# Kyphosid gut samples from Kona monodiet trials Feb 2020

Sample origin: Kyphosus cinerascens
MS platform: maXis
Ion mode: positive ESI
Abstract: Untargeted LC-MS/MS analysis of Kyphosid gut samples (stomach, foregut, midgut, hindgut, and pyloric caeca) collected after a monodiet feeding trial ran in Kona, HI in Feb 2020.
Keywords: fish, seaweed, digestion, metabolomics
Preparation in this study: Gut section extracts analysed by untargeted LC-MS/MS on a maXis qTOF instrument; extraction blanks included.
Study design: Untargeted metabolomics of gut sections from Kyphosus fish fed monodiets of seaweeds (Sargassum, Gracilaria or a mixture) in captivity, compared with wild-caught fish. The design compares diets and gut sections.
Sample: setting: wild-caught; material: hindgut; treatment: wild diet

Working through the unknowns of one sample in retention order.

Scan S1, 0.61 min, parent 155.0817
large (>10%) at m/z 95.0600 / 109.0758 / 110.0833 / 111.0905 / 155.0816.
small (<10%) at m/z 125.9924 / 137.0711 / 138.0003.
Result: Tentatively Trigonelline, C[n+]1cccc(C(=O)[O-])c1 (C7H7NO2, [M+NH4]+). Another ion of the same compound would help confirm this.
Peak formulas, by exact mass: 95.0600 C5H7N2+ (C2H4O2 lost) | 109.0758 C6H9N2+ (CH2O2 lost) | 137.0711 C7H9N2O+ (H2O lost) | 155.0816 C7H11N2O2+ precursor

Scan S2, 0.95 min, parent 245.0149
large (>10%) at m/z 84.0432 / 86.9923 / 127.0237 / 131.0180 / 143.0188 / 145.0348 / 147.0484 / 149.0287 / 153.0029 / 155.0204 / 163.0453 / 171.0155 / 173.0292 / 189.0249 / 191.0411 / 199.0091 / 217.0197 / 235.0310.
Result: Losses from the precursor: CO to 217.0197, CH2O2 to 199.0091. Formula: undetermined. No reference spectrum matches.

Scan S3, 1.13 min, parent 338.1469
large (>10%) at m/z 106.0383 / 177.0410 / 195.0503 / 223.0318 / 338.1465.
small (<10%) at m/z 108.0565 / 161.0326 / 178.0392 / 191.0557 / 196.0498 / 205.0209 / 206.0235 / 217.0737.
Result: Likely formula C14H19N5O5 ([M+H]+, ion C14H20N5O5+).
Peak formulas, by exact mass: 177.0410 C7H5N4O2+ | 191.0557 C8H7N4O2+ | 195.0503 C7H7N4O3+ | 196.0498 C11H6N3O+ | 338.1465 C14H20N5O5+ precursor

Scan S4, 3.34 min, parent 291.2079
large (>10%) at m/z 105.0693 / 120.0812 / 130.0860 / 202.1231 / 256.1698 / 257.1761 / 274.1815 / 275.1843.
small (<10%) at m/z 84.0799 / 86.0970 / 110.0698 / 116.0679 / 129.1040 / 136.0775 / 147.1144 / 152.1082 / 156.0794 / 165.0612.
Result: Losses from the precursor: H2O + NH3 to 256.1698. Small ions: 130.0860 C6H12NO2+, 120.0812 C8H10N+, 105.0693 C8H9+. Possible markers: 120.0812 (phenylalanine immonium). Formula: undetermined. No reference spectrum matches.

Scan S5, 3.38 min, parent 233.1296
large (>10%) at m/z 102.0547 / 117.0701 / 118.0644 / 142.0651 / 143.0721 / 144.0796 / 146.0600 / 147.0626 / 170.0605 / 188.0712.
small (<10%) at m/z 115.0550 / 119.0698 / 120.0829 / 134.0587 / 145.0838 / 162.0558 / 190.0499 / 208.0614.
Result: Tentatively 2-(dimethylamino)-3-(1H-indol-3-yl)propanoic acid, CN(C)C(Cc1c[nH]c2ccccc12)C(=O)O (C13H16N2O2, [M+H]+). Class: Indoles and derivatives.
Structure candidates for C13H16N2O2 [M+H]+, most likely first: 2-(dimethylamino)-3-(1H-indol-3-yl)propanoic acid, CN(C)C(Cc1c[nH]c2ccccc12)C(=O)O: 0.63 | other: 0.37
Peak formulas, by exact mass: 102.0547 C4H8NO2+ | 115.0550 C9H7+ | 117.0701 C9H9+ | 118.0644 C8H8N+ | 142.0651 C10H8N+ (C3H9NO2 lost) | 143.0721 C10H9N+• | 146.0600 C9H8NO+ (C4H9NO lost) | 170.0605 C11H8NO+ (C2H9NO lost) | 188.0712 C11H10NO2+ (C2H7N lost)

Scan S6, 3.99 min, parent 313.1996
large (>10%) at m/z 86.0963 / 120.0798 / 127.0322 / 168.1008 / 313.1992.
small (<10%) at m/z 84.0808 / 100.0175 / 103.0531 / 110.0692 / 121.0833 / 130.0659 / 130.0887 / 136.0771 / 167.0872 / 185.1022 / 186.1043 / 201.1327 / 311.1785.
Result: Small ions: 86.0963 C5H12N+, 84.0808 C5H10N+. Possible markers: 86.0963 (leucine or isoleucine immonium). Formula: undetermined. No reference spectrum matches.

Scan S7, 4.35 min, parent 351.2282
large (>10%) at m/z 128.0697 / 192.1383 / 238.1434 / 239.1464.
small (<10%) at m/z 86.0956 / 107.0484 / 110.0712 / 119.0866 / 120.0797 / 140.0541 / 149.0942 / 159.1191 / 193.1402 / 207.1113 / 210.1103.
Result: Small ions: 110.0712 C5H8N3+. Ranked ion formulas (unconfirmed): C19H31N2O4+ (39% of fragment height). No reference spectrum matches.

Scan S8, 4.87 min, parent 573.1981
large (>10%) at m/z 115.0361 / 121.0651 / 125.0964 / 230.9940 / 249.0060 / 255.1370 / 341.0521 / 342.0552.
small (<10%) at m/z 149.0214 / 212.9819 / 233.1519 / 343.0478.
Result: Small ions: 125.0964 C8H13O+, 121.0651 C8H9O+. Formula: undetermined. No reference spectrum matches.

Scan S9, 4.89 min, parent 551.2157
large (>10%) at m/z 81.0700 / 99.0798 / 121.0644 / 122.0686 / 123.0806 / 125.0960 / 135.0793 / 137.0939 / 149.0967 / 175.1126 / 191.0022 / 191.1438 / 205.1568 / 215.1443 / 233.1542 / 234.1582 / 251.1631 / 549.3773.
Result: Small ions: 125.0960 C8H13O+, 123.0806 C8H11O+, 81.0700 C6H9+. Formula: undetermined. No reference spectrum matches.

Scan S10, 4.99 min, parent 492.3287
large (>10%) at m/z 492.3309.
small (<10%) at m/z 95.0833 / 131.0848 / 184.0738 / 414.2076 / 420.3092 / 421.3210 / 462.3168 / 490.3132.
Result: Best ion formula, uncertain: C26H47NNaO6+. This scan alone may not settle the call.
Peak formulas, by exact mass: 131.0848 C10H11+ | 462.3168 C25H45NNaO5+ (CH2O lost) | 492.3309 C26H47NNaO6+ precursor

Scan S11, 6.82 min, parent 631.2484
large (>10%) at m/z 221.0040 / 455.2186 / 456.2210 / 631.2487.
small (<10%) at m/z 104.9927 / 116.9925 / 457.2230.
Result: Ranked ion formulas (unconfirmed): C29H40N2NaO12+ (89% of fragment height). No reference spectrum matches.

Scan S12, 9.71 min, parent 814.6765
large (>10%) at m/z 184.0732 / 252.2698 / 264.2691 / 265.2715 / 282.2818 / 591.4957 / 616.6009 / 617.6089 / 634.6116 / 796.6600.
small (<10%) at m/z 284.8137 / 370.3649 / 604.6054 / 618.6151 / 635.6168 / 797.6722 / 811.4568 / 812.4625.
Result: Probably HexCer 41:1;O3, C47H91NO9, as [M+H]+. This scan alone may not settle the call.
Peak formulas, by exact mass: 184.0732 C9H12O4+• | 264.2691 C18H34N+ | 616.6009 C41H78NO2+ | 634.6116 C41H80NO3+
